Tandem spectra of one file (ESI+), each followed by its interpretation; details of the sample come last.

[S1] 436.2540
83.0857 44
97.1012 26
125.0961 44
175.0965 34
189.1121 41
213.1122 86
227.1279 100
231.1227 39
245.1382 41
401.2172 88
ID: Best ion formula, uncertain: C20H38NO9+. Observed at 3.0 min.
Annotated peaks: 83.0857: C6H11+; 97.1012: C7H13+; 125.0961: C8H13O+; 175.0965: C8H15O4+; 189.1121: C9H17O4+; 213.1122: C11H17O4+; 227.1279: C12H19O4+; 231.1227: C11H19O5+; 245.1382: C12H21O5+; 401.2172: C20H33O8+ (H2O + NH3 lost)

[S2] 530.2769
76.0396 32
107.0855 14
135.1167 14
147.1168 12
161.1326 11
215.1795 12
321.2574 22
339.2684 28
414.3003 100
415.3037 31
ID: [M+H]+ of C26H43NO8S; a weak lead is CC(CCC(=O)NCC(=O)O)C1CCC2C3C(O)CC4CC(OS(=O)(=O)O)CCC4(C)C3CCC12C or something close to it. Class: Steroids and steroid derivatives. Observed at 3.0 min.
Ranked candidates for C26H43NO8S [M+H]+: 30% glycodeoxycholic acid 3-sulfate, CC(CCC(=O)NCC(=O)O)C1CCC2C3CCC4CC(OS(=O)(=O)O)CCC4(C)C3CC(O)C12C; 6% CC(CCC(=O)NCC(=O)O)C1CCC2C3C(O)CC4CC(OS(=O)(=O)O)CCC4(C)C3CCC12C; 64% none of these
Annotated peaks: 76.0396: C2H6NO2+; 107.0855: C8H11+; 135.1167: C10H15+; 147.1168: C11H15+; 161.1326: C12H17+; 215.1795: C16H23+; 321.2574: C24H33+; 339.2684: C24H35O+

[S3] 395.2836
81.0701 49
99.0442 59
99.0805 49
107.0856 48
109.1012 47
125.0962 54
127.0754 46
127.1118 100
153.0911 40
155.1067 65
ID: Fragments with one fitting formula: 109.1012 C8H13+, 107.0856 C8H11+, 81.0701 C6H9+. Candidate ion formulas, none certain: C20H43O5S+ (100% of fragment height). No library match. Observed at 3.0 min.

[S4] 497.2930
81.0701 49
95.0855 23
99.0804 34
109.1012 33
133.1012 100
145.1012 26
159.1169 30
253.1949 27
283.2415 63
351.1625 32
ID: Candidate ion formulas, none certain: C23H45O11+ (96% of fragment height); C27H45O6S+ (96% of fragment height). Top candidate: [M+H]+ of C23H44O11. If C23H45O11+: assigned ions: 351.1625 C15H27O9+, 283.2415 C21H31+, 253.1949 C19H25+, 159.1169 C12H15+, 145.1012 C11H13+, 133.1012 C10H13+, 109.1012 C8H13+, 99.0804 C6H11O+, 95.0855 C7H11+, 81.0701 C6H9+. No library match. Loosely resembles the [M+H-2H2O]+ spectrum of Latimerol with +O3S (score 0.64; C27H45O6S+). Observed at 3.1 min.

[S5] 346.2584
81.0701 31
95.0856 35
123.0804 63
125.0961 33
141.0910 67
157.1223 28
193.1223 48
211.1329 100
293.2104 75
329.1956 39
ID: Likely formula C18H32O5 ([M+NH4]+, ion C18H36NO5+). Observed at 3.2 min.
Annotated peaks: 81.0701: C6H9+; 95.0856: C7H11+; 123.0804: C8H11O+; 125.0961: C8H13O+; 141.0910: C8H13O2+; 157.1223: C9H17O2+; 293.2104: C18H29O3+ (2 H2O + NH3 lost)

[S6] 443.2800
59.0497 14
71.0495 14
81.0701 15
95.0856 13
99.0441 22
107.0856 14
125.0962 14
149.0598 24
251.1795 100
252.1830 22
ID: Best ion formula, uncertain: C27H39O5+. A better scan would help confirm this. Observed at 3.2 min.
Annotated peaks: 59.0497: C3H7O+; 71.0495: C4H7O+; 81.0701: C6H9+; 95.0856: C7H11+; 99.0441: C5H7O2+; 107.0856: C8H11+; 125.0962: C8H13O+; 149.0598: C9H9O2+; 251.1795: C19H23+

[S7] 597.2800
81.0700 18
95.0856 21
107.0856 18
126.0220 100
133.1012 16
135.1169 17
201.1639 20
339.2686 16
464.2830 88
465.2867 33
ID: Fragments with one fitting formula: 135.1169 C10H15+, 133.1012 C10H13+, 107.0856 C8H11+, 95.0856 C7H11+, 81.0700 C6H9+. Formula: undetermined. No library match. Observed at 3.2 min.

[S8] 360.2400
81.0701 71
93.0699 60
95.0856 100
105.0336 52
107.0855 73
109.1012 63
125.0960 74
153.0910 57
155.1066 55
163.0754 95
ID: Tentatively the lipid FA 18:3;O4 (C18H30O6, [M+NH4]+). Observed at 3.5 min.
Annotated peaks: 81.0701: C6H9+; 93.0699: C7H9+; 95.0856: C7H11+; 105.0336: C7H5O+; 107.0855: C8H11+; 109.1012: C8H13+; 125.0960: C8H13O+; 153.0910: C9H13O2+; 155.1066: C9H15O2+; 163.0754: C10H11O2+

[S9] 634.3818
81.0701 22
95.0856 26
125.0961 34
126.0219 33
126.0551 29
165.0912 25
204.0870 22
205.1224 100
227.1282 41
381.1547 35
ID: Best ion formula, uncertain: C31H56NO12+. A better scan would help confirm this. Observed at 3.5 min.
Annotated peaks: 81.0701: C6H9+; 95.0856: C7H11+; 125.0961: C8H13O+; 165.0912: C10H13O2+; 204.0870: C8H14NO5+; 205.1224: C13H17O2+; 227.1282: C12H19O4+

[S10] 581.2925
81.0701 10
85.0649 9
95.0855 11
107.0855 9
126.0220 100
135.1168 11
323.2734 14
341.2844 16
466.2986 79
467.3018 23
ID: [M+NH4]+ of C26H45NO8S2; best candidate, uncertain: taurolithocholate sulfate, CC(CCC(=O)NCCS(=O)(=O)O)C1CCC2C3CCC4CC(OS(=O)(=O)O)CCC4(C)C3CCC12C. Class: Steroids and steroid derivatives. Observed at 3.6 min.
Ranked candidates for C26H45NO8S2 [M+NH4]+: 65% taurolithocholate sulfate, CC(CCC(=O)NCCS(=O)(=O)O)C1CCC2C3CCC4CC(OS(=O)(=O)O)CCC4(C)C3CCC12C; 35% none of these
Annotated peaks: 81.0701: C6H9+; 85.0649: C5H9O+; 95.0855: C7H11+; 107.0855: C8H11+; 126.0220: C2H8NO3S+; 135.1168: C10H15+; 323.2734: C24H35+; 341.2844: C24H37O+; 466.2986: C23H48NO4S2+

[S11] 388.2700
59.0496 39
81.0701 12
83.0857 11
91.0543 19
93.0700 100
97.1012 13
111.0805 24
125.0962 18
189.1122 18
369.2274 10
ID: Likely formula C20H34O6 ([M+NH4]+, ion C20H38NO6+). Observed at 3.8 min.
Annotated peaks: 59.0496: C3H7O+; 81.0701: C6H9+; 83.0857: C6H11+; 91.0543: C7H7+; 93.0700: C7H9+; 97.1012: C7H13+; 111.0805: C7H11O+; 125.0962: C8H13O+; 189.1122: C9H17O4+

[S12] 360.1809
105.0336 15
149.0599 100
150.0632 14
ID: Best ion formula, uncertain: C20H26NO5+. Observed at 3.9 min.
Annotated peaks: 105.0336: C7H5O+; 149.0599: C9H9O2+

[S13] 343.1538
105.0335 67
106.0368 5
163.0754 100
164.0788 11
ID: [M+H]+ of C20H22O5; best candidate, uncertain: Di(propylene glycol) dibenzoate, CC(COCC(C)OC(=O)c1ccccc1)OC(=O)c1ccccc1. Class: Benzene and substituted derivatives. Observed at 4.2 min.
Ranked candidates for C20H22O5 [M+H]+: 61% Di(propylene glycol) dibenzoate, CC(COCC(C)OC(=O)c1ccccc1)OC(=O)c1ccccc1; 11% 2-(2-benzoyloxypropoxy)propyl benzoate, CC(COC(=O)c1ccccc1)OCC(C)OC(=O)c1ccccc1; 10% 3-(3-benzoyloxypropoxy)propyl benzoate, O=C(OCCCOCCCOC(=O)c1ccccc1)c1ccccc1; 9% 2-(1-benzoyloxypropan-2-yloxy)propyl benzoate, CC(COC(=O)c1ccccc1)OC(C)COC(=O)c1ccccc1; 9% none of these
Annotated peaks: 105.0335: C7H5O+; 163.0754: C10H11O2+

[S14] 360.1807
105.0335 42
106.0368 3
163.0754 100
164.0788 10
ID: [M+NH4]+ of C20H22O5; best candidate, uncertain: Di(propylene glycol) dibenzoate, CC(COCC(C)OC(=O)c1ccccc1)OC(=O)c1ccccc1. Class: Benzene and substituted derivatives. Observed at 4.2 min.
Ranked candidates for C20H22O5 [M+NH4]+: 63% Di(propylene glycol) dibenzoate, CC(COCC(C)OC(=O)c1ccccc1)OC(=O)c1ccccc1; 14% 2-(2-benzoyloxypropoxy)propyl benzoate, CC(COC(=O)c1ccccc1)OCC(C)OC(=O)c1ccccc1; 6% 2-(1-benzoyloxypropan-2-yloxy)propyl benzoate, CC(COC(=O)c1ccccc1)OC(C)COC(=O)c1ccccc1; 4% 3-(3-benzoyloxypropoxy)propyl benzoate, O=C(OCCCOCCCOC(=O)c1ccccc1)c1ccccc1; 13% none of these
Annotated peaks: 105.0335: C7H5O+; 163.0754: C10H11O2+

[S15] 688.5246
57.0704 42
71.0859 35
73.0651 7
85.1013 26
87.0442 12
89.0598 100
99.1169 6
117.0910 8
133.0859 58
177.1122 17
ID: [M+NH4]+ of C34H70O12; a weak lead is CCCCCCCCCCCCOCCOCCOCCOCCOCCOCCOCCOCCOCCOCCOCCO or something close to it. Class: Organooxygen compounds. Observed at 4.4 min.
Ranked candidates for C34H70O12 [M+NH4]+: 57% CCCCCCCCCCCCOCCOCCOCCOCCOCCOCCOCCOCCOCCOCCOCCO; 43% none of these
Annotated peaks: 57.0704: C4H9+; 71.0859: C5H11+; 73.0651: C4H9O+; 85.1013: C6H13+; 87.0442: C4H7O2+; 89.0598: C4H9O2+; 99.1169: C7H15+; 117.0910: C6H13O2+; 133.0859: C6H13O3+; 177.1122: C8H17O4+

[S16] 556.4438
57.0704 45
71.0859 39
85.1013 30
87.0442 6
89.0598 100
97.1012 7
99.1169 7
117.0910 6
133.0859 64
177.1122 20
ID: Likely Octaethylene glycol monododecyl ether, CCCCCCCCCCCCOCCOCCOCCOCCOCCOCCOCCOCCO or a close isomer (C28H58O9, [M+NH4]+). Class: Organooxygen compounds. Observed at 4.4 min.
Ranked candidates for C28H58O9 [M+NH4]+: 73% Octaethylene glycol monododecyl ether, CCCCCCCCCCCCOCCOCCOCCOCCOCCOCCOCCOCCO; 27% none of these
Annotated peaks: 57.0704: C4H9+; 71.0859: C5H11+; 85.1013: C6H13+; 87.0442: C4H7O2+; 89.0598: C4H9O2+; 97.1012: C7H13+; 99.1169: C7H15+; 117.0910: C6H13O2+; 133.0859: C6H13O3+; 177.1122: C8H17O4+

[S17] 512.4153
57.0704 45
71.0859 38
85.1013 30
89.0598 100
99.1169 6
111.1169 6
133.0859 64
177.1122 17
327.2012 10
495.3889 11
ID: [M+NH4]+ of C26H54O8; a weak lead is Dodecylheptaglycol, CCCCCCCCCCCCOCCOCCOCCOCCOCCOCCOCCO or something close to it. Class: Organooxygen compounds. Observed at 4.4 min.
Ranked candidates for C26H54O8 [M+NH4]+: 54% Dodecylheptaglycol, CCCCCCCCCCCCOCCOCCOCCOCCOCCOCCOCCO; 46% none of these
Annotated peaks: 57.0704: C4H9+; 71.0859: C5H11+; 85.1013: C6H13+; 89.0598: C4H9O2+; 99.1169: C7H15+; 111.1169: C8H15+; 133.0859: C6H13O3+; 177.1122: C8H17O4+; 327.2012: C14H31O8+; 495.3889: C26H55O8+ (NH3 lost)

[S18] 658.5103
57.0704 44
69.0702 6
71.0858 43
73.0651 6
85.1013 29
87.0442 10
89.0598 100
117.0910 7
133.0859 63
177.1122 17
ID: [M+NH4]+ of C33H68O11; a weak lead is C13-Alcohol-10-ethoxylate, CCCCCCCCCCCCCOCCOCCOCCOCCOCCOCCOCCOCCOCCOCCO or something close to it. Class: Organooxygen compounds. Observed at 4.5 min.
Ranked candidates for C33H68O11 [M+NH4]+: 38% C13-Alcohol-10-ethoxylate, CCCCCCCCCCCCCOCCOCCOCCOCCOCCOCCOCCOCCOCCOCCO; 4% CC(C)CCCCCCCCCCOCCOCCOCCOCCOCCOCCOCCOCCOCCOCCO; 58% none of these
Annotated peaks: 57.0704: C4H9+; 69.0702: C5H9+; 71.0858: C5H11+; 73.0651: C4H9O+; 85.1013: C6H13+; 87.0442: C4H7O2+; 89.0598: C4H9O2+; 117.0910: C6H13O2+; 133.0859: C6H13O3+; 177.1122: C8H17O4+

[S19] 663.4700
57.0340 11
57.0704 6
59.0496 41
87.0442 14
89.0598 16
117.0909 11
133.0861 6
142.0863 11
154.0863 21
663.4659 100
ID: Fragments with one fitting formula: 89.0598 C4H9O2+, 87.0442 C4H7O2+, 59.0496 C3H7O+, 57.0704 C4H9+, 57.0340 C3H5O+. Commonly read as 89.0598 (polyethylene glycol unit), though other structures fit. Formula: undetermined. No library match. Observed at 4.6 min.

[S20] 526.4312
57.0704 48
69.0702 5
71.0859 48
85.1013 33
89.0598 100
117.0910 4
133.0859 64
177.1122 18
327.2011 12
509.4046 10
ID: [M+NH4]+ of C27H56O8; a weak lead is CCCCCCCCCCCCCOCCOCCOCCOCCOCCOCCOCCO or something close to it. Class: Organooxygen compounds. Observed at 4.6 min.
Ranked candidates for C27H56O8 [M+NH4]+: 69% CCCCCCCCCCCCCOCCOCCOCCOCCOCCOCCOCCO; 4% CC(C)CCCCCCCCCCOCCOCCOCCOCCOCCOCCOCCO; 27% none of these
Annotated peaks: 57.0704: C4H9+; 69.0702: C5H9+; 71.0859: C5H11+; 85.1013: C6H13+; 117.0910: C6H13O2+; 327.2011: C14H31O8+; 509.4046: C27H57O8+ (NH3 lost)

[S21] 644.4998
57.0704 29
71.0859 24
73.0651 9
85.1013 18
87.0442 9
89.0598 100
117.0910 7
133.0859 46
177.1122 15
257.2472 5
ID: [M+NH4]+ of C32H66O11; a weak lead is CCCCCCCCCCCCOCCOCCOCCOCCOCCOCCOCCOCCOCCOCCO or something close to it. Observed at 4.6 min.
Ranked candidates for C32H66O11 [M+NH4]+: 54% CCCCCCCCCCCCOCCOCCOCCOCCOCCOCCOCCOCCOCCOCCO; 46% none of these
Annotated peaks: 57.0704: C4H9+; 71.0859: C5H11+; 73.0651: C4H9O+; 85.1013: C6H13+; 87.0442: C4H7O2+; 89.0598: C4H9O2+; 117.0910: C6H13O2+; 133.0859: C6H13O3+; 177.1122: C8H17O4+; 257.2472: C16H33O2+

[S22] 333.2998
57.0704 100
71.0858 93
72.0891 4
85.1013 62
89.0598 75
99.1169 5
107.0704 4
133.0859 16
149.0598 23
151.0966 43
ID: [M+H]+ of C19H40O4; a weak lead is 2-[2-(2-tridecoxyethoxy)ethoxy]ethanol, CCCCCCCCCCCCCOCCOCCOCCO or something close to it. Class: Organooxygen compounds. Observed at 4.6 min.
Ranked candidates for C19H40O4 [M+H]+: 65% 2-[2-(2-tridecoxyethoxy)ethoxy]ethanol, CCCCCCCCCCCCCOCCOCCOCCO; 4% 2-[2-[2-(11-methyldodecoxy)ethoxy]ethoxy]ethanol, CC(C)CCCCCCCCCCOCCOCCOCCO; 31% none of these
Annotated peaks: 57.0704: C4H9+; 71.0858: C5H11+; 85.1013: C6H13+; 99.1169: C7H15+; 151.0966: C6H15O4+

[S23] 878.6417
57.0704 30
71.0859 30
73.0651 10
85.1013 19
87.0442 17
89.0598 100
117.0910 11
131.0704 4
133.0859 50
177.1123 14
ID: [M+NH4]+ of C43H88O16; a weak lead is CCCCCCCCCCCCCOCCOCCOCCOCCOCCOCCOCCOCCOCCOCCOCCOCCOCCOCCOCCO or something close to it. Class: Organooxygen compounds. Observed at 4.7 min.
Ranked candidates for C43H88O16 [M+NH4]+: 28% CCCCCCCCCCCCCOCCOCCOCCOCCOCCOCCOCCOCCOCCOCCOCCOCCOCCOCCOCCO; 7% CC(C)CCCCCCCCCCOCCOCCOCCOCCOCCOCCOCCOCCOCCOCCOCCOCCOCCOCCOCCO; 65% none of these
Annotated peaks: 57.0704: C4H9+; 71.0859: C5H11+; 73.0651: C4H9O+; 85.1013: C6H13+; 87.0442: C4H7O2+; 89.0598: C4H9O2+; 117.0910: C6H13O2+; 131.0704: C6H11O3+; 133.0859: C6H13O3+; 177.1123: C8H17O4+

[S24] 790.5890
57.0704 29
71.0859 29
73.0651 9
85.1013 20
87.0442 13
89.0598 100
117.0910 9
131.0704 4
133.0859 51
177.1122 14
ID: Likely formula C39H80O14 ([M+NH4]+, ion C39H84NO14+). Observed at 4.7 min.
Ranked candidates for C39H80O14 [M+NH4]+: 26% CCCCCCCCCCCCCOCCOCCOCCOCCOCCOCCOCCOCCOCCOCCOCCOCCOCCO; 5% CC(C)CCCCCCCCCCOCCOCCOCCOCCOCCOCCOCCOCCOCCOCCOCCOCCOCCO; 69% none of these
Annotated peaks: 57.0704: C4H9+; 71.0859: C5H11+; 73.0651: C4H9O+; 85.1013: C6H13+; 87.0442: C4H7O2+; 89.0598: C4H9O2+; 117.0910: C6H13O2+; 133.0859: C6H13O3+; 177.1122: C8H17O4+

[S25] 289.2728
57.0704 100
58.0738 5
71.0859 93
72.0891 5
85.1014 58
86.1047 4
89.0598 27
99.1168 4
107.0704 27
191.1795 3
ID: Likely formula C17H36O3 ([M+H]+, ion C17H37O3+). A better scan would help confirm this. Observed at 4.7 min.
Ranked candidates for C17H36O3 [M+H]+: 22% 2-(2-tridecoxyethoxy)ethanol, CCCCCCCCCCCCCOCCOCCO; 78% none of these
Annotated peaks: 57.0704: C4H9+; 71.0859: C5H11+; 85.1014: C6H13+; 107.0704: C4H11O3+

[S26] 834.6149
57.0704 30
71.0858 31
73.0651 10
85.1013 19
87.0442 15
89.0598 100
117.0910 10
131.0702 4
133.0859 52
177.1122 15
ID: Likely formula C41H84O15 ([M+NH4]+, ion C41H88NO15+). Class: Organooxygen compounds. Observed at 4.7 min.
Ranked candidates for C41H84O15 [M+NH4]+: 28% CCCCCCCCCCCCCOCCOCCOCCOCCOCCOCCOCCOCCOCCOCCOCCOCCOCCOCCO; 6% CC(C)CCCCCCCCCCOCCOCCOCCOCCOCCOCCOCCOCCOCCOCCOCCOCCOCCOCCO; 66% none of these
Annotated peaks: 57.0704: C4H9+; 71.0858: C5H11+; 73.0651: C4H9O+; 85.1013: C6H13+; 87.0442: C4H7O2+; 89.0598: C4H9O2+; 117.0910: C6H13O2+; 131.0702: C6H11O3+; 133.0859: C6H13O3+; 177.1122: C8H17O4+

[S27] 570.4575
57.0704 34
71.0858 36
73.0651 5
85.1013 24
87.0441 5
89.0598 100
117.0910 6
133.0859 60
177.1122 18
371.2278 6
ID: [M+NH4]+ of C29H60O9; a weak lead is CCCCCCCCCCCCCOCCOCCOCCOCCOCCOCCOCCOCCO or something close to it. Observed at 4.7 min.
Ranked candidates for C29H60O9 [M+NH4]+: 41% CCCCCCCCCCCCCOCCOCCOCCOCCOCCOCCOCCOCCO; 10% CC(C)CCCCCCCCCCOCCOCCOCCOCCOCCOCCOCCOCCO; 49% none of these
Annotated peaks: 57.0704: C4H9+; 71.0858: C5H11+; 73.0651: C4H9O+; 85.1013: C6H13+; 87.0441: C4H7O2+; 89.0598: C4H9O2+; 117.0910: C6H13O2+; 133.0859: C6H13O3+; 177.1122: C8H17O4+; 371.2278: C16H35O9+

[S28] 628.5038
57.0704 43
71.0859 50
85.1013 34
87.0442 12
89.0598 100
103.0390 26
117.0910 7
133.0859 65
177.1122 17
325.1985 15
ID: Likely formula C32H66O10 ([M+NH4]+, ion C32H70NO10+). A better scan would help confirm this. Observed at 4.7 min.
Ranked candidates for C32H66O10 [M+NH4]+: 40% CCCCCCCCCCCCCCOCCOCCOCCOCCOCCOCCOCCOCCOCCO; 60% none of these
Annotated peaks: 57.0704: C4H9+; 71.0859: C5H11+; 85.1013: C6H13+; 87.0442: C4H7O2+; 89.0598: C4H9O2+; 103.0390: C4H7O3+; 117.0910: C6H13O2+; 133.0859: C6H13O3+; 177.1122: C8H17O4+; 325.1985: C18H29O5+

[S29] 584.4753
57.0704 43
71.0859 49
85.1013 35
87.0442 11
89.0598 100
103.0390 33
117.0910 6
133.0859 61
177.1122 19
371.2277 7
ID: [M+NH4]+ of C30H62O9; a weak lead is CCCCCCCCCCCCCCOCCOCCOCCOCCOCCOCCOCCOCCO or something close to it. Class: Organooxygen compounds. Observed at 4.8 min.
Ranked candidates for C30H62O9 [M+NH4]+: 51% CCCCCCCCCCCCCCOCCOCCOCCOCCOCCOCCOCCOCCO; 49% none of these
Annotated peaks: 57.0704: C4H9+; 71.0859: C5H11+; 85.1013: C6H13+; 87.0442: C4H7O2+; 89.0598: C4H9O2+; 103.0390: C4H7O3+; 117.0910: C6H13O2+; 133.0859: C6H13O3+; 177.1122: C8H17O4+; 371.2277: C16H35O9+

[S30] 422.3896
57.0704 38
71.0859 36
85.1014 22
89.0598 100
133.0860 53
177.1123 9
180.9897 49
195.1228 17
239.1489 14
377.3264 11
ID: Fragments with one fitting formula: 89.0598 C4H9O2+, 85.1014 C6H13+, 71.0859 C5H11+, 57.0704 C4H9+. Commonly read as 89.0598 (polyethylene glycol unit), though other structures fit. Formula: undetermined. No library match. Observed at 4.8 min.

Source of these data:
Organism or sample type: Homo sapiens
Instrument: Q Exactive
Study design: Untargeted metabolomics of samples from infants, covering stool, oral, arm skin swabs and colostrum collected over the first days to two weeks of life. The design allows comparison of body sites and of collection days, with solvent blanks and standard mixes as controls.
Extract: ethanol-water (9:1)
Material: feces
Method: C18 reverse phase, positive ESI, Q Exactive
Time: day 5
